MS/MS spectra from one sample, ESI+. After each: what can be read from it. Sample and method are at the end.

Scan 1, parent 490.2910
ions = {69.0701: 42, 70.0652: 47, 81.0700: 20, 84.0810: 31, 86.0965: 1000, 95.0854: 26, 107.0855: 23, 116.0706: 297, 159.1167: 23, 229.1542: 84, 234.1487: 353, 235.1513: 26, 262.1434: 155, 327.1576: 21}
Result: Ion formula probably C26H40N3O6+. Likely class: Carboxylic acids and derivatives. Retention 273 s.
Peak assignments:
  69.0701 C5H9+
  70.0652 C4H8N+
  86.0965 C5H12N+
  116.0706 C5H10NO2+
  229.1542 C11H21N2O3+
  234.1487 C14H20NO2+
  262.1434 C15H20NO3+

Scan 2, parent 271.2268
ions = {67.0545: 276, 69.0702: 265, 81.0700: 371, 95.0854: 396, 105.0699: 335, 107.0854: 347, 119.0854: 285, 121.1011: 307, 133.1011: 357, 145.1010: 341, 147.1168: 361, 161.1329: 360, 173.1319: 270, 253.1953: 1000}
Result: Composition C16H31O3+; not identified further. This scan alone may not settle the call. Retention 274 s.
Peak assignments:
  67.0545 C5H7+
  69.0702 C5H9+
  81.0700 C6H9+
  95.0854 C7H11+
  105.0699 C8H9+
  107.0854 C8H11+
  119.0854 C9H11+
  121.1011 C9H13+
  133.1011 C10H13+
  145.1010 C11H13+
  147.1168 C11H15+
  173.1319 C13H17+ (C3H14O3 lost)

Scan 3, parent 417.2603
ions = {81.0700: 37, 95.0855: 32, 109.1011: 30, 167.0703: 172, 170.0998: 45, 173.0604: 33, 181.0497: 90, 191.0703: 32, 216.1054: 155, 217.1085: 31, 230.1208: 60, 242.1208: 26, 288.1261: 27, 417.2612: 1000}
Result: Ion formula probably C23H38NaO5+. Retention 274 s.
Peak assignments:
  81.0700 C6H9+
  95.0855 C7H11+
  109.1011 C8H13+
  167.0703 C9H11O3+
  173.0604 C11H9O2+
  181.0497 C9H9O4+
  191.0703 C11H11O3+
  417.2612 C23H38NaO5+ (precursor)

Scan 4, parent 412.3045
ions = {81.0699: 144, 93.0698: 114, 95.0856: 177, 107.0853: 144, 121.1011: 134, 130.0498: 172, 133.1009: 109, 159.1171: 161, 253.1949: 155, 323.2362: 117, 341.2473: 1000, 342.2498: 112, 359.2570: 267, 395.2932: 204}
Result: [M+NH4]+ of C23H38O5; best candidate, uncertain: Norcholic acid, CC(CC(=O)O)C1CCC2C3C(O)CC4CC(O)CCC4(C)C3CC(O)C12C. Likely class: Steroids and steroid derivatives. Retention 275 s.
Candidates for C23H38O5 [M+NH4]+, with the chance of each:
  Norcholic acid, CC(CC(=O)O)C1CCC2C3C(O)CC4CC(O)CCC4(C)C3CC(O)C12C: 51%
  CC(CCC(=O)O)C1CCC2C1C(O)CC1C2C(O)CC2CC(O)CCC21C: 8%
  CC(CCC(=O)O)C1CCC2C3C(O)CC4CC(O)CCC4C3CC(O)C12C: 5%
  Noravicholic acid, CC(CC(=O)O)C1C(O)CC2C3C(O)CC4CC(O)CCC4(C)C3CCC21C: 4%
  CC(CCC(=O)O)C1C(O)CC2C1CCC1C2C(O)CC2CC(O)CCC21C: 4%
  none of these: 28%
Peak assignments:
  81.0699 C6H9+
  93.0698 C7H9+
  95.0856 C7H11+
  107.0853 C8H11+
  121.1011 C9H13+
  133.1009 C10H13+
  159.1171 C12H15+
  323.2362 C23H31O+ (H11NO4 lost)
  341.2473 C23H33O2+ (H9NO3 lost)
  359.2570 C23H35O3+ (2 H2O + NH3 lost)

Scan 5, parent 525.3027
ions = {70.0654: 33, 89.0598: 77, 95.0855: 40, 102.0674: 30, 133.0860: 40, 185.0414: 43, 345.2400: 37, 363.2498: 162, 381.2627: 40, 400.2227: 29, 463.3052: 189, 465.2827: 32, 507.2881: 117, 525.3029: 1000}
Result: Mass differences fit C2H4O2 to 465.2827, C6H10O5 to 363.2498, C6H12O6 to 345.2400. Small ions: 133.0860 C6H13O3+, 95.0855 C7H11+, 89.0598 C4H9O2+, 70.0654 C4H8N+. Commonly read as 133.0860 (polyethylene glycol unit), 89.0598 (polyethylene glycol unit), 70.0654 (proline immonium), though other structures fit. Retention 276 s.

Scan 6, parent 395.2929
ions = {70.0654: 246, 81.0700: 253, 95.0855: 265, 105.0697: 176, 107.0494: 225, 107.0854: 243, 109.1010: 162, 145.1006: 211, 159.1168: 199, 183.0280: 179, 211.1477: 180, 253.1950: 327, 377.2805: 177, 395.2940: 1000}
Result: Small ions: 159.1168 C12H15+, 145.1006 C11H13+, 109.1010 C8H13+, 107.0854 C8H11+, 107.0494 C7H7O+, 105.0697 C8H9+, 95.0855 C7H11+, 81.0700 C6H9+, 70.0654 C4H8N+. Commonly read as 70.0654 (proline immonium), though other structures fit. Retention 276 s.

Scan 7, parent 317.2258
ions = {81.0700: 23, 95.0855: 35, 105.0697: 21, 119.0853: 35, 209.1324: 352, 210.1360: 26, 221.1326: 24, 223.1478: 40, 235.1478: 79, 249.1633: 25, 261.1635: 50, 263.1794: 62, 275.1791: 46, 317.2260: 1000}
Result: Ion formula probably C24H29+. Retention 278 s.
Peak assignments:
  81.0700 C6H9+
  95.0855 C7H11+
  105.0697 C8H9+
  119.0853 C9H11+
  209.1324 C16H17+
  221.1326 C17H17+ (C7H12 lost)
  223.1478 C17H19+ (C7H10 lost)
  235.1478 C18H19+ (C6H10 lost)
  249.1633 C19H21+ (C5H8 lost)
  261.1635 C20H21+ (C4H8 lost)
  263.1794 C20H23+ (C4H6 lost)
  275.1791 C21H23+ (C3H6 lost)
  317.2260 C24H29+ (precursor)

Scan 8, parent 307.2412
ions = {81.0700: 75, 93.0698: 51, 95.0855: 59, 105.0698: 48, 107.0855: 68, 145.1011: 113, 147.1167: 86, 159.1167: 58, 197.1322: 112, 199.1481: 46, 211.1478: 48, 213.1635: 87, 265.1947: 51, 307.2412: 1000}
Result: Ion formula probably C23H31+. This ion alone may not settle the call. Retention 279 s.
Peak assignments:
  81.0700 C6H9+
  93.0698 C7H9+
  95.0855 C7H11+
  105.0698 C8H9+
  107.0855 C8H11+
  145.1011 C11H13+
  147.1167 C11H15+
  159.1167 C12H15+
  197.1322 C15H17+
  199.1481 C15H19+
  211.1478 C16H19+ (C7H12 lost)
  213.1635 C16H21+ (C7H10 lost)
  265.1947 C20H25+ (C3H6 lost)
  307.2412 C23H31+ (precursor)

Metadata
Species: Homo sapiens
MS platform: Q Exactive
Preparation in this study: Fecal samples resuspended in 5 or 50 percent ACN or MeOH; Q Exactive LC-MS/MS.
This injection: extract: 50% methanol; material: feces
Study: Fecal characterization test dataset
